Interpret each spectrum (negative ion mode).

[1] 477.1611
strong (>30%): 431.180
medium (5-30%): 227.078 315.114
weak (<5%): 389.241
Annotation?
Tentative composition C20H29O13-. Much of the strong signal is not assigned to this ion. RT = 2422 s CE 35.

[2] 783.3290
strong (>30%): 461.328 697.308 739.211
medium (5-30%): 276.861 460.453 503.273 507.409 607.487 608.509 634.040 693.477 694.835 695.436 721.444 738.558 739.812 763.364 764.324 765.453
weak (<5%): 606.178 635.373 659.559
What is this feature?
Tentative composition C34H55O20-. RT = 2437 s CE 35.

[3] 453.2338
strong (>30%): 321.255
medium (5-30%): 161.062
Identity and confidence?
Ranked ion formulas (unconfirmed): C25H33N4O2S- (100% of fragment height). RT = 2458 s CE 35.

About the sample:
Listed for the study as a whole: Petroselinum crispum, blank sample
Mass spectrometer: LTQ-FT (Thermo Fisher Scientific)
This injection: organism: Petroselinum crispum; cultivar: Paramount; tissue: shoot; treatment: cultivation shelf grown, 34S labeled
Dataset: LC-MS analysis of parsley
Repository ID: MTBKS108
